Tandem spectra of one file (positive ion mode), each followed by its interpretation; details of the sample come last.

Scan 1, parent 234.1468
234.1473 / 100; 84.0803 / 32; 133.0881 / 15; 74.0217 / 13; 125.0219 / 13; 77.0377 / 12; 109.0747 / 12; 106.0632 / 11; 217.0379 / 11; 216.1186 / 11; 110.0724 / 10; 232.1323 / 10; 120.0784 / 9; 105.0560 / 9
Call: Low-mass fragments fit 84.0803 C5H10N+. Commonly read as 84.0803 (lysine or pipecolate immonium), though other structures fit. Formula: undetermined. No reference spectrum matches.

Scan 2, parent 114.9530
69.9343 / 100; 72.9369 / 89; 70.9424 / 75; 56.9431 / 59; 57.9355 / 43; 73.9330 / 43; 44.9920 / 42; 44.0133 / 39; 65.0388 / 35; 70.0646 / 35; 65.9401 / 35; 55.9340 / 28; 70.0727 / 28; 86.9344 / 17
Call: Reads as inorganic or metal-containing ion. (p = 0.80).

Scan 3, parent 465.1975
70.0659 / 100 "C4H8N+"; 213.0855 / 82 "C9H13N2O4+"; 185.0877 / 50; 253.1136 / 34 "C7H17N4O6+"; 378.1324 / 33; 272.1333 / 29 "C9H22NO8+"; 373.8368 / 26; 300.1151 / 24; 435.7451 / 22; 101.0702 / 22 "C4H9N2O+"; 456.7646 / 20; 44.0495 / 19 "C2H6N+"; 447.1923 / 19; 254.1093 / 19
Call: Best ion formula, uncertain: C21H29N4O8+. (p = 0.59).

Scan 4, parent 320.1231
188.0661 / 100 "C6H10N3O4+"; 159.0922 / 64 "C10H11N2+"; 143.0441 / 46 "C5H7N2O3+"; 205.0954 / 30 "C11H13N2O2+"; 84.0808 / 29 "C5H10N+"; 122.0613 / 29; 73.0779 / 25; 247.1037 / 21; 169.0727 / 21 "C8H11NO3+•"; 191.0352 / 20; 274.1178 / 20 "C14H16N3O3+ (loss of CH2O2)"; 278.9915 / 19; 70.0276 / 18 "C3H4NO+"; 303.1679 / 18
Call: Ion C15H18N3O5+, likely [M+H]+ of C15H17N3O5; structure open. (p = 0.74).
Candidates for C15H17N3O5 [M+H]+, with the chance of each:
aspartyltryptophan, NC(CC(=O)O)C(=O)NC(Cc1c[nH]c2ccccc12)C(=O)O, p=0.20
NC(CC(=O)NC(Cc1c[nH]c2ccccc12)C(=O)O)C(=O)O, p=0.19
O=C(CCC(=O)NC(Cc1c[nH]c2ccccc12)C(=O)O)NO, p=0.07
COC(=O)NCC(=O)NC(Cc1c[nH]c2ccccc12)C(=O)O, p=0.04
none of these, p=0.50

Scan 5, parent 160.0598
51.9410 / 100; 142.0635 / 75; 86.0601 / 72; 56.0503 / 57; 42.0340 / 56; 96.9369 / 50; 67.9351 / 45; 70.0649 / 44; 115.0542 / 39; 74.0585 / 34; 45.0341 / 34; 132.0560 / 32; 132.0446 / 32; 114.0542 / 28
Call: Best ion formula, uncertain: C6H10NO4+. The call may need more than this one scan. Some main peaks are unassigned, so the spectrum may be mixed.

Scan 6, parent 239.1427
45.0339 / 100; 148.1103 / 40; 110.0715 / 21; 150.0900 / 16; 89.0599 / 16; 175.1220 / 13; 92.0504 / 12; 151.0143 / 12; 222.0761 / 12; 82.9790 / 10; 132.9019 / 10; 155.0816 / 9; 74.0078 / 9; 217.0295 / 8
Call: Low-mass fragments fit 89.0599 C4H9O2+, 45.0339 C2H5O+. Commonly read as 89.0599 (polyethylene glycol unit), though other structures fit. Formula: undetermined. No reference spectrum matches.

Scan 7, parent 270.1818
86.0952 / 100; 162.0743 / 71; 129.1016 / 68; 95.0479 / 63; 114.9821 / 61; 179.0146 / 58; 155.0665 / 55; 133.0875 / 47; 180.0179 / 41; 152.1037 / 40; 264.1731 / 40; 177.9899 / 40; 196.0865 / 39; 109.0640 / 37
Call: Low-mass fragments fit 86.0952 C5H12N+. Commonly read as 86.0952 (leucine or isoleucine immonium), though other structures fit. Formula: undetermined. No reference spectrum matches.

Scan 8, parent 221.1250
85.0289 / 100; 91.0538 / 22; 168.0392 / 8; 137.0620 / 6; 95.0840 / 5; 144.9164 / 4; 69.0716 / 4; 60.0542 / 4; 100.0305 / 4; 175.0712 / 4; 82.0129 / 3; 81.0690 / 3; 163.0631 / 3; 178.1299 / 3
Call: Low-mass fragments fit 85.0289 C4H5O2+. Formula: undetermined. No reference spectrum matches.

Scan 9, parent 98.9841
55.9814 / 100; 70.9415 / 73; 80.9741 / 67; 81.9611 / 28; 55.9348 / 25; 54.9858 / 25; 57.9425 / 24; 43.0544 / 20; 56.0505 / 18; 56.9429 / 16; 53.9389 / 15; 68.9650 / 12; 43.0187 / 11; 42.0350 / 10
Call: Reads as inorganic or metal-containing ion. (p = 0.80).

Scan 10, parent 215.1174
158.0588 / 100 "C10H8NO+ (loss of C3H7N)"; 130.0650 / 62 "C9H8N+ (loss of C4H7NO)"; 96.9942 / 11; 84.0808 / 10 "C5H10N+"; 83.0724 / 9; 156.0422 / 9; 173.0712 / 8 "C10H9N2O+ (loss of C3H6)"; 88.9772 / 7; 129.0695 / 6 "C10H9+ (loss of C3H6N2O)"; 93.0705 / 6 "C7H9+"; 172.0704 / 6; 132.0412 / 6; 96.9211 / 5; 85.0266 / 5
Call: Ion C13H15N2O+, likely [M+H]+ of C13H14N2O; structure open. (p = 0.82).

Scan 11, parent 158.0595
130.0645 / 100 "C9H8N+ (loss of CO)"; 72.9867 / 59; 116.9775 / 21; 158.0591 / 20 "precursor"; 128.0497 / 18 "C9H6N+ (loss of CH2O)"; 72.9370 / 17; 77.0393 / 14 "C6H5+ (loss of C4H3NO)"; 115.0539 / 13 "C9H7+ (loss of HNCO)"; 103.0546 / 12 "C8H7+ (loss of C2HNO)"; 97.9368 / 12; 55.0559 / 12; 57.0709 / 11; 57.9346 / 9; 112.0883 / 8
Call: Best ion formula, uncertain: C10H8NO+. Possibly formed in the source. (p = 0.90).

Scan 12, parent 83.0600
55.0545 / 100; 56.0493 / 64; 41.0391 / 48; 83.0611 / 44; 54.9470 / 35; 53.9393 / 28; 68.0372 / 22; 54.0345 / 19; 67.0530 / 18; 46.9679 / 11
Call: Ion C4H7N2+, likely [M+H]+ of C4H6N2; structure open.

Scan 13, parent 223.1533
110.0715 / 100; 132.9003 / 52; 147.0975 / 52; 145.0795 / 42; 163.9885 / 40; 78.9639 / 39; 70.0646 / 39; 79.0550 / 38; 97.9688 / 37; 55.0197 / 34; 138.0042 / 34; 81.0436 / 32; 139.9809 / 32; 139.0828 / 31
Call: Low-mass fragments fit 79.0550 C6H7+, 70.0646 C4H8N+. Commonly read as 70.0646 (proline immonium), though other structures fit. Formula: undetermined. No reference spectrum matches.

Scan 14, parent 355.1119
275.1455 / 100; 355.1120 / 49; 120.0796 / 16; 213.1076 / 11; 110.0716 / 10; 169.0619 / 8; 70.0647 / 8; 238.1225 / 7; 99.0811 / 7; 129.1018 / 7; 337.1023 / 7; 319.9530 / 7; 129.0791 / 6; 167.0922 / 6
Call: Precursor loses HPO3 to 275.1455. Low-mass fragments fit 99.0811 C6H11O+, 70.0647 C4H8N+. Formula: undetermined. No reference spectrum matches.

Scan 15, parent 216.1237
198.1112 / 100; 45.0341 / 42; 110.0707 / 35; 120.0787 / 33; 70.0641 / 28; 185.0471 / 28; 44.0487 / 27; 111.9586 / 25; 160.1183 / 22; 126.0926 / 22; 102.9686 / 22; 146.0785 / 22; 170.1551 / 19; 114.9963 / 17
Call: Ion C10H18NO4+, likely [M+H]+ of C10H17NO4; structure open.

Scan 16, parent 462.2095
462.2084 / 100 "precursor"; 286.1747 / 55; 75.0307 / 15; 241.1147 / 12; 199.0153 / 10; 287.1711 / 9; 416.1285 / 9; 238.0348 / 8 "C10H8NO6+"; 58.0654 / 8 "C3H8N+"; 367.1215 / 7 "C15H22NNaO8+•"; 403.1568 / 7 "C19H26NNaO7+•"; 358.9678 / 7; 244.8730 / 7; 341.0128 / 7
Call: Best ion formula, uncertain: C22H33NNaO8+. (p = 0.57).
Candidates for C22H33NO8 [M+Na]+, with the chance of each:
CN(C)CC(c1ccc(OC2OC(C(=O)O)C(O)C(O)C2O)cc1)C1(O)CCCCC1, p=0.38
none of these, p=0.62

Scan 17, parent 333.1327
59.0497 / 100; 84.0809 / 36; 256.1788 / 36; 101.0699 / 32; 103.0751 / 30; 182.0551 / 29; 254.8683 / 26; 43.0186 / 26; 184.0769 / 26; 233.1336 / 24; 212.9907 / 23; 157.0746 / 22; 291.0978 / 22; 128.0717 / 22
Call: Low-mass fragments fit 101.0699 C4H9N2O+, 84.0809 C5H10N+, 59.0497 C3H7O+, 43.0186 C2H3O+. Commonly read as 84.0809 (lysine or pipecolate immonium), though other structures fit. Formula: undetermined. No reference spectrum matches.

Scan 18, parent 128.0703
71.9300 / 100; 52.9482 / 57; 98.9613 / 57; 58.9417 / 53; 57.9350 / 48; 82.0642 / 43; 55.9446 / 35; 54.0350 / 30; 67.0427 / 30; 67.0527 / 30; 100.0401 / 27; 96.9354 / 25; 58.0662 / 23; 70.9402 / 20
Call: Ion C6H10NO2+, likely [M+H]+ of C6H9NO2; structure open. Some main peaks are unassigned, so the spectrum may be mixed.

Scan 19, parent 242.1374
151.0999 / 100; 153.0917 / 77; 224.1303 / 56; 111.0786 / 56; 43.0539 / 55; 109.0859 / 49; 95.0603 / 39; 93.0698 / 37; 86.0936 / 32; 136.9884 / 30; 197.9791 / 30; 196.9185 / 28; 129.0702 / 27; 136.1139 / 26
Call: Low-mass fragments fit 95.0603 C5H7N2+, 93.0698 C7H9+, 43.0539 C3H7+. Formula: undetermined. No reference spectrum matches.

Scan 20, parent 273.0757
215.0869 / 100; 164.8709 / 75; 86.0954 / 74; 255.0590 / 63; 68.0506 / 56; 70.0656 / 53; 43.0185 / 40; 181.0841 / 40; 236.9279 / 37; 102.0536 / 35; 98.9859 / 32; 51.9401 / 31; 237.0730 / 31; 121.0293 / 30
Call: Low-mass fragments fit 102.0536 C4H8NO2+, 86.0954 C5H12N+, 70.0656 C4H8N+, 43.0185 C2H3O+. Commonly read as 86.0954 (leucine or isoleucine immonium), 70.0656 (proline immonium), though other structures fit. Formula: undetermined. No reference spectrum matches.

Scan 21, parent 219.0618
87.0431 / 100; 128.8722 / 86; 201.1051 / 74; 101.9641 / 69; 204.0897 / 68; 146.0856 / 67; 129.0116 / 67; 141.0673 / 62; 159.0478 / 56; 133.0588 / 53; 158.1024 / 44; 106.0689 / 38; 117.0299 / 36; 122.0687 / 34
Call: Low-mass fragments fit 87.0431 C4H7O2+. Formula: undetermined. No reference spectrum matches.

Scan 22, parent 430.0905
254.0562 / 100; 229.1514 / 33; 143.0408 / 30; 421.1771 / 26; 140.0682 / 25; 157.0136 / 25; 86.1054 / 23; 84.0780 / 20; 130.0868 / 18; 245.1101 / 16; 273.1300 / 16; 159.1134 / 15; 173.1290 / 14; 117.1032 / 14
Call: Precursor loses C6H8O6 to 254.0562. Low-mass fragments fit 130.0868 C6H12NO2+, 117.1032 C5H13N2O+. Formula: undetermined. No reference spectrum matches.

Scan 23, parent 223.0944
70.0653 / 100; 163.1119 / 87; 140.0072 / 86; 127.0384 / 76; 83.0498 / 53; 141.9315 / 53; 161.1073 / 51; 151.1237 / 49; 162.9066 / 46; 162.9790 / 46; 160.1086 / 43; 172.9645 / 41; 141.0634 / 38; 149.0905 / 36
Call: Low-mass fragments fit 83.0498 C5H7O+, 70.0653 C4H8N+. Commonly read as 70.0653 (proline immonium), though other structures fit. Formula: undetermined. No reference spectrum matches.

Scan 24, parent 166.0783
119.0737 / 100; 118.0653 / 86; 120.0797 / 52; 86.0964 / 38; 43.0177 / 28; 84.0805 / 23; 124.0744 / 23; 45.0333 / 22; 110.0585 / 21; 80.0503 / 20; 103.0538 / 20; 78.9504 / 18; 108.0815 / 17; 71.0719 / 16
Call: Low-mass fragments fit 86.0964 C5H12N+. Commonly read as 86.0964 (leucine or isoleucine immonium), though other structures fit. Formula: undetermined. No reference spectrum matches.

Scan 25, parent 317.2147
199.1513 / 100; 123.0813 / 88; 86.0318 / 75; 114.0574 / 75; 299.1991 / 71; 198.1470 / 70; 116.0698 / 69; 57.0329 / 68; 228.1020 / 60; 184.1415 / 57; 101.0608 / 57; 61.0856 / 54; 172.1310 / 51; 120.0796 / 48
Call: Low-mass fragments fit 116.0698 C5H10NO2+, 57.0329 C3H5O+. Formula: undetermined. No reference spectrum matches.

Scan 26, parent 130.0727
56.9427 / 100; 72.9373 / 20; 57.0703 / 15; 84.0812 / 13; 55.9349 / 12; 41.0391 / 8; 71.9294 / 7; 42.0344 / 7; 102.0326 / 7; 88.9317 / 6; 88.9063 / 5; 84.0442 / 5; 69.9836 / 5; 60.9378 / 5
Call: Low-mass fragments fit 84.0812 C5H10N+, 57.0703 C4H9+. Formula: undetermined. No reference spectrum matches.

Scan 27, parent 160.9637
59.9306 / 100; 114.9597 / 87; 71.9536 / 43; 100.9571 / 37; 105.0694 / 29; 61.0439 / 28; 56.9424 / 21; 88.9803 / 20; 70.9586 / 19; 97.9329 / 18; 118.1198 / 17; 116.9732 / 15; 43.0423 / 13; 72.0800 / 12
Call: Precursor loses CO2 to 116.9732. Formula: undetermined. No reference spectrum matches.

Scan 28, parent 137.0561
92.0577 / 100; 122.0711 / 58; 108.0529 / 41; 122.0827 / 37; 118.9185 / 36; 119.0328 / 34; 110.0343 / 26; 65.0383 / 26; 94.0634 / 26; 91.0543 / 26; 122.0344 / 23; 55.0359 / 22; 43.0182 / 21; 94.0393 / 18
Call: Low-mass fragments fit 94.0393 C4H4N3+, 43.0182 C2H3O+. Formula: undetermined. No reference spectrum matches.

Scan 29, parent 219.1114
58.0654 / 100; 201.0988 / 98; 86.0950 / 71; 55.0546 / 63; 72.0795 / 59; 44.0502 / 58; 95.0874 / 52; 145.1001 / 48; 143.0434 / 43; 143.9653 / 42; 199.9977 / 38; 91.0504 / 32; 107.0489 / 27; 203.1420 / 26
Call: Low-mass fragments fit 72.0795 C4H10N+, 58.0654 C3H8N+, 55.0546 C4H7+, 44.0502 C2H6N+. Formula: undetermined. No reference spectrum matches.

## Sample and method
Organism: Homo sapiens
Instrument: 6545 Q-TOF LC/MS
Data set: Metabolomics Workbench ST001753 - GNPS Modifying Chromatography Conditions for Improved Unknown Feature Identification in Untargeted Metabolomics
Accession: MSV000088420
